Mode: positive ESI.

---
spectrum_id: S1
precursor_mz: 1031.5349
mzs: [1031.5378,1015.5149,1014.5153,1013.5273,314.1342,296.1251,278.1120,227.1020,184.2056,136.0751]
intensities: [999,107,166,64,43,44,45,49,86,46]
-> C48H75N10O15+; most likely C48H74N10O15 as [M+H]+. No structure assigned. Confidence 0.94. Retention time: 4.8 min.
Annotated peaks: 1031.5378 C48H75N10O15+ precursor | 1013.5273 C48H73N10O14+ (loss of H2O) | 296.1251 C14H14N7O+ | 278.1120 C13H16N3O4+ | 227.1020 C10H15N2O4+ | 184.2056 C12H26N+ | 136.0751 C8H10NO+

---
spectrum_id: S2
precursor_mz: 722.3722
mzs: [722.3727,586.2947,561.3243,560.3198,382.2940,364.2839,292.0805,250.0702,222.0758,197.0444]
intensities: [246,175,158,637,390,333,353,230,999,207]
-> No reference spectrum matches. No formula scored well. Losses from the precursor: C6H10O5 to 560.3198. Retention time: 5.9 min.

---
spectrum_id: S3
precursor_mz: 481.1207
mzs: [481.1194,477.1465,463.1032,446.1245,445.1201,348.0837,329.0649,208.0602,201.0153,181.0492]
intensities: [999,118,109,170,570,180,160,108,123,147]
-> C22H22N2NaO9+; most likely C22H22N2O9 as [M+Na]+. No structure assigned. This ion alone may not settle the call. Confidence 0.81. Retention time: 2.8 min.
Annotated peaks: 481.1194 C22H22N2NaO9+ precursor | 348.0837 C18H15NNaO5+ (loss of C4H7NO4) | 329.0649 C17H13O7+ (loss of C5H9N2NaO2) | 208.0602 C10H10NO4+ | 201.0153 C9H6NaO4+ | 181.0492 C9H9O4+

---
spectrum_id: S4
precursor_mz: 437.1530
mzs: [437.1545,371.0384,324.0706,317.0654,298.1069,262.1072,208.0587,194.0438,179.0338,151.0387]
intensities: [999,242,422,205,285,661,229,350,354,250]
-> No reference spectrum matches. No formula scored well. Retention time: 3.2 min.

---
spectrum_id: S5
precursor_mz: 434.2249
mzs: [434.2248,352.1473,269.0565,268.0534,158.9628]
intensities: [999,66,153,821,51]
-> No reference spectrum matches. Candidate ion formulas, none certain: C26H32N3OS+ (51% of fragment height); C20H33N3NaO6+ (54% of fragment height). Retention time: 5.2 min.

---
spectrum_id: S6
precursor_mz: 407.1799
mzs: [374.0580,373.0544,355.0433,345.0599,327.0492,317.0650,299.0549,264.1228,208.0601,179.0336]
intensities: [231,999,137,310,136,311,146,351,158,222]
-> Reads as metal adduct ion. Confidence 0.62. Retention time: 3.2 min.

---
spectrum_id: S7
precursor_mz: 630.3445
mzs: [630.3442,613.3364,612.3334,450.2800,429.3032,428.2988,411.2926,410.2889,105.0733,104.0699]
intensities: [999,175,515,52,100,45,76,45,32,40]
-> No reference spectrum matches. No formula scored well. Losses from the precursor: H2O to 612.3334. By mass alone: 104.0699 C4H10NO2+. Retention time: 5.5 min.

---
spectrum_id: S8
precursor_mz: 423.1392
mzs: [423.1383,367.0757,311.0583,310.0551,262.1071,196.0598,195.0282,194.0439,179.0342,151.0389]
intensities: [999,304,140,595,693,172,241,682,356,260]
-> Probably not a sample metabolite as such: calcium adduct ion, CaC15H29NO10+. Confidence 0.59. Retention time: 3.2 min.

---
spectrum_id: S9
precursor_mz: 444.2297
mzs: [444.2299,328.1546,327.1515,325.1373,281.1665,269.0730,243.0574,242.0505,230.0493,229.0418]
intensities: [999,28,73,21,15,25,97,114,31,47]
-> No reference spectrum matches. No formula scored well. Retention time: 4.9 min.

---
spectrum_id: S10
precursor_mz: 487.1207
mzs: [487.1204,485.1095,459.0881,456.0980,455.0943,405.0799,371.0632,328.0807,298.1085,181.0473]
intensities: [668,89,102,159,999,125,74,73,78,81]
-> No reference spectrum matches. No formula scored well. Losses from the precursor: CH4O to 455.0943. Retention time: 3.7 min.

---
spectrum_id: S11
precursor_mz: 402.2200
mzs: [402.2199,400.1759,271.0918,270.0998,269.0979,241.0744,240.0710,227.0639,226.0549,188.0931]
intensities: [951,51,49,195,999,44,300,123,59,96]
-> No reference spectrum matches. Candidate ion formulas, none certain: C22H32N3O2S+ (45% of fragment height). Retention time: 4.3 min.

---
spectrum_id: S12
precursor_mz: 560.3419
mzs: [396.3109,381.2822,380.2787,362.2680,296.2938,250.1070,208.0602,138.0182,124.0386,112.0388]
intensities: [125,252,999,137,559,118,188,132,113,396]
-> C28H50NO10+; most likely C28H49NO10 as [M+H]+. No structure assigned. Confidence 0.80. Retention time: 5.8 min.
Annotated peaks: 380.2787 C22H38NO4+ (loss of C6H12O6) | 362.2680 C22H36NO3+ (loss of C6H14O7) | 296.2938 C19H38NO+ | 250.1070 C13H16NO4+ | 208.0602 C10H10NO4+ | 138.0182 C6H4NO3+ | 124.0386 C6H6NO2+ | 112.0388 C5H6NO2+

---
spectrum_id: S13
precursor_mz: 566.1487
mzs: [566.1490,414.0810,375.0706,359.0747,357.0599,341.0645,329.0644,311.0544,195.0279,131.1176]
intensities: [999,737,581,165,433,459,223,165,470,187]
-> Tentative composition C25H28NO14+. Confidence 0.81. Retention time: 3.1 min.
Annotated peaks: 566.1490 C25H28NO14+ precursor | 414.0810 C20H16NO9+ (loss of C5H12O5) | 375.0706 C18H15O9+ (loss of C7H13NO5) | 359.0747 C18H15O8+ | 357.0599 C18H13O8+ | 341.0645 C18H13O7+ | 329.0644 C17H13O7+ | 311.0544 C17H11O6+ | 195.0279 C9H7O5+

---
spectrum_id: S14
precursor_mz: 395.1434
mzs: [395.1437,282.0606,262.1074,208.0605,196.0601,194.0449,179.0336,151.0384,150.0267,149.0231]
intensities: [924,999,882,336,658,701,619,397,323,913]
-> C18H23N2O8+; most likely C18H22N2O8 as [M+H]+. No structure assigned. Confidence 0.78. Retention time: 3.1 min.
Annotated peaks: 395.1437 C18H23N2O8+ precursor | 282.0606 C12H12NO7+ (loss of C6H11NO) | 262.1074 C14H16NO4+ (loss of C4H7NO4) | 208.0605 C10H10NO4+ (loss of C8H13NO4) | 196.0601 C9H10NO4+ (loss of C9H13NO4) | 194.0449 C9H8NO4+ | 179.0336 C9H7O4+ | 151.0384 C8H7O3+ | 149.0231 C8H5O3+

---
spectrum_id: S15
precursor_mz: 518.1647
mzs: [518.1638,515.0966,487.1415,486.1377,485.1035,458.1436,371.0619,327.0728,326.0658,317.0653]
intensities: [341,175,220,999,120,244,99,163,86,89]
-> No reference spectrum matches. Candidate ion formulas, none certain: C25H28NO11+ (71% of fragment height). Losses from the precursor: CH4O to 486.1377, C2H4O2 to 458.1436. Retention time: 3.8 min.

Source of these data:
Source given for the study: culture-fungus
Instrument: maXis
Preparation in this study: Rice solid-medium fermentation, methanol extraction, vacuum liquid chromatography with hexane-dichloromethane-methanol gradient; LC-MS on maXis QTOF.
Material: fungal culture extract on rice medium
Medium: rice
Method: maXis QTOF LC-MS
Dataset: Deep Sea Marine Fungus VLC Fractions
Tags: Fungus, Marine, Solid media, Extracts
